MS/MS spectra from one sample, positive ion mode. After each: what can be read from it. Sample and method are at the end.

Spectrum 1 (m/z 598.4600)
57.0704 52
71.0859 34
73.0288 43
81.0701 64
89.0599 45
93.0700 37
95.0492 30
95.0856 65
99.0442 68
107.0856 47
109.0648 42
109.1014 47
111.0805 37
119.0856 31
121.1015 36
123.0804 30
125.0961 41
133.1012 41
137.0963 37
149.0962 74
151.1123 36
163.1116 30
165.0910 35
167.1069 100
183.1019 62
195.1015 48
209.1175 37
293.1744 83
Small ions: 151.1123 C10H15O+, 137.0963 C9H13O+, 119.0856 C9H11+, 109.1014 C8H13+, 107.0856 C8H11+, 95.0856 C7H11+, 93.0700 C7H9+, 89.0599 C4H9O2+, 81.0701 C6H9+, 73.0288 C3H5O2+, 71.0859 C5H11+, 57.0704 C4H9+. No formula scored well. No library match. Retention time: 6.2 min.

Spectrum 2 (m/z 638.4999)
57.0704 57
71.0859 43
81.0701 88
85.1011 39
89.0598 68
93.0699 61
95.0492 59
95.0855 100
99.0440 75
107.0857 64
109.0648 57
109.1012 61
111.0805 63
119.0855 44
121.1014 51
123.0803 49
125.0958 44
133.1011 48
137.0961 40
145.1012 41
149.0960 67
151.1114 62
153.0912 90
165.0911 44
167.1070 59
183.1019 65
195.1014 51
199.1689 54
Best ion formula, uncertain: C37H68NO7+. Another ion of the same compound would help confirm this. (p = 0.67). Retention time: 6.2 min.
Fragment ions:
- 57.0704: C4H9+
- 71.0859: C5H11+
- 81.0701: C6H9+
- 85.1011: C6H13+
- 93.0699: C7H9+
- 95.0492: C6H7O+
- 95.0855: C7H11+
- 99.0440: C5H7O2+
- 107.0857: C8H11+
- 109.0648: C7H9O+
- 109.1012: C8H13+
- 111.0805: C7H11O+
- 119.0855: C9H11+
- 137.0961: C9H13O+
- 145.1012: C11H13+
- 151.1114: C10H15O+
- 153.0912: C9H13O2+
- 165.0911: C10H13O2+
- 167.1070: C10H15O2+
- 183.1019: C10H15O3+
- 195.1014: C11H15O3+
- 199.1689: C12H23O2+

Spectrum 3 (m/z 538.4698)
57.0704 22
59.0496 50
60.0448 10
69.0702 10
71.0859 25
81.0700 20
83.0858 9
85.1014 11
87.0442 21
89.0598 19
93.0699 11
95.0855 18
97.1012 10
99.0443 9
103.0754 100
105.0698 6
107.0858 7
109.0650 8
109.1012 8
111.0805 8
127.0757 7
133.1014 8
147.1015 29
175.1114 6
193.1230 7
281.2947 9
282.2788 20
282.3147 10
Best ion formula, uncertain: C29H64NO7+. This scan alone may not settle the call. (p = 0.87). Retention time: 6.2 min.
Fragment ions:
- 57.0704: C4H9+
- 59.0496: C3H7O+
- 69.0702: C5H9+
- 71.0859: C5H11+
- 81.0700: C6H9+
- 83.0858: C6H11+
- 85.1014: C6H13+
- 87.0442: C4H7O2+
- 93.0699: C7H9+
- 95.0855: C7H11+
- 97.1012: C7H13+
- 99.0443: C5H7O2+
- 103.0754: C5H11O2+
- 105.0698: C8H9+
- 107.0858: C8H11+
- 109.0650: C7H9O+
- 109.1012: C8H13+
- 111.0805: C7H11O+
- 127.0757: C7H11O2+
- 147.1015: C7H15O3+
- 175.1114: C12H15O+
- 193.1230: C12H17O2+
- 282.2788: C18H36NO+
- 282.3147: C19H40N+

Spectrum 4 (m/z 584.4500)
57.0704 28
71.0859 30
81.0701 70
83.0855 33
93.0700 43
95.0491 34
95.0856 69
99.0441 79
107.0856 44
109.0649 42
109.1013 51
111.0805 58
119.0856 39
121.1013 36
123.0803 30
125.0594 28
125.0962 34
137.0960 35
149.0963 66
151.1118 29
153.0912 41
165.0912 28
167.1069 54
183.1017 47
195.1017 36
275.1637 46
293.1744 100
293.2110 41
Best ion formula, uncertain: C33H62NO7+. (p = 0.56). Retention time: 6.2 min.
Fragment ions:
- 57.0704: C4H9+
- 71.0859: C5H11+
- 81.0701: C6H9+
- 83.0855: C6H11+
- 93.0700: C7H9+
- 95.0491: C6H7O+
- 95.0856: C7H11+
- 99.0441: C5H7O2+
- 107.0856: C8H11+
- 109.0649: C7H9O+
- 109.1013: C8H13+
- 111.0805: C7H11O+
- 119.0856: C9H11+
- 125.0594: C7H9O2+
- 137.0960: C9H13O+
- 151.1118: C10H15O+
- 153.0912: C9H13O2+
- 165.0912: C10H13O2+
- 167.1069: C10H15O2+
- 183.1017: C10H15O3+
- 195.1017: C11H15O3+
- 275.1637: C17H23O3+
- 293.1744: C17H25O4+
- 293.2110: C18H29O3+

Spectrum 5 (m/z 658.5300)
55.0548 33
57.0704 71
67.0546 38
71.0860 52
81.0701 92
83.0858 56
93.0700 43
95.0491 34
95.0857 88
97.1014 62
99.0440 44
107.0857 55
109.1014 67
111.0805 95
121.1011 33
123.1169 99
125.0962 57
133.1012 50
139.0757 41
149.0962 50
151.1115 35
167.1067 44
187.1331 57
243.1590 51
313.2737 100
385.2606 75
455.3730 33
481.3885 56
Small ions: 123.1169 C9H15+, 109.1014 C8H13+, 107.0857 C8H11+, 97.1014 C7H13+, 95.0857 C7H11+, 93.0700 C7H9+, 83.0858 C6H11+, 81.0701 C6H9+, 71.0860 C5H11+, 67.0546 C5H7+, 57.0704 C4H9+, 55.0548 C4H7+. No formula scored well. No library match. Retention time: 6.2 min.

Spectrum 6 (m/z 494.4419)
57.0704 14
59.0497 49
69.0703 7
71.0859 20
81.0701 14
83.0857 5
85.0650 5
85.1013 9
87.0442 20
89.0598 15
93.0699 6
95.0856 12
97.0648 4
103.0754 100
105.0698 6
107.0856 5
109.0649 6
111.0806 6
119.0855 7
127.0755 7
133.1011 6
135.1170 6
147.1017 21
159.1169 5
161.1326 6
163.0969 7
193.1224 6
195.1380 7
Ion C27H60NO6+, likely [M+NH4]+ of C27H56O6; structure open. (p = 0.77). Retention time: 6.2 min.
Fragment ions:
- 57.0704: C4H9+
- 59.0497: C3H7O+
- 69.0703: C5H9+
- 71.0859: C5H11+
- 81.0701: C6H9+
- 83.0857: C6H11+
- 85.0650: C5H9O+
- 85.1013: C6H13+
- 87.0442: C4H7O2+
- 93.0699: C7H9+
- 95.0856: C7H11+
- 97.0648: C6H9O+
- 103.0754: C5H11O2+
- 105.0698: C8H9+
- 107.0856: C8H11+
- 109.0649: C7H9O+
- 111.0806: C7H11O+
- 119.0855: C9H11+
- 127.0755: C7H11O2+
- 135.1170: C10H15+
- 147.1017: C7H15O3+
- 159.1169: C12H15+
- 161.1326: C12H17+
- 163.0969: C7H15O4+
- 193.1224: C12H17O2+
- 195.1380: C12H19O2+
Chance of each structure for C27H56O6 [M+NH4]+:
- 0.35 CCCCCCCCCCCCCCCCOCCOCCOCCOCCOCCOC
- 0.03 CCCCCCCCCCCCCCCCOCC(COCCOCCOCCOC)OC (in silico)
- 0.62 other

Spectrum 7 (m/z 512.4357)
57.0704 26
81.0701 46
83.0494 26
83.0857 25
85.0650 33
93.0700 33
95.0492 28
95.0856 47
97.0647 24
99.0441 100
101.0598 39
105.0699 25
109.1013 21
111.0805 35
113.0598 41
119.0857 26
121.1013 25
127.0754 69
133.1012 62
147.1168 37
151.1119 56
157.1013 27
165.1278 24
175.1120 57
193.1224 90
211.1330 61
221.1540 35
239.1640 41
Small ions: 165.1278 C11H17O+, 157.1013 C12H13+, 147.1168 C11H15+, 119.0857 C9H11+, 109.1013 C8H13+, 105.0699 C8H9+, 95.0856 C7H11+, 93.0700 C7H9+, 85.0650 C5H9O+, 83.0857 C6H11+, 83.0494 C5H7O+, 81.0701 C6H9+, 57.0704 C4H9+. No formula scored well. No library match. Retention time: 6.2 min.

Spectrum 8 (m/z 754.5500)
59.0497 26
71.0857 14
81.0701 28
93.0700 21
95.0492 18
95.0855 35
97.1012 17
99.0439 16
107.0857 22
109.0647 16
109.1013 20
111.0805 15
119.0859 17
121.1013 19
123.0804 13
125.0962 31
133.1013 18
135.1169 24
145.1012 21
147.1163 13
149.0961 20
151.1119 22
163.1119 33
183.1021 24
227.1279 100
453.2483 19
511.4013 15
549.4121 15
Small ions: 147.1163 C11H15+, 145.1012 C11H13+, 135.1169 C10H15+, 119.0859 C9H11+, 109.1013 C8H13+, 107.0857 C8H11+, 97.1012 C7H13+, 95.0855 C7H11+, 93.0700 C7H9+, 81.0701 C6H9+, 71.0857 C5H11+, 59.0497 C3H7O+. Candidate ion formulas, none certain: C42H76NO10+, score 0.14. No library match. Retention time: 6.2 min.

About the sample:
Species: Homo sapiens
Instrument: Q Exactive
Preparation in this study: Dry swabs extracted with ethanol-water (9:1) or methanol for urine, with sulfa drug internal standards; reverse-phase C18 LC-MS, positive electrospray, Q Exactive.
Extract: ethanol-water (9:1)
Material: oral cavity
Method: C18 positive ESI, Q Exactive
Clinical group: healthy
Title: Amerindians UrbanizationGradient
Tags: feces, urine, skin, urban
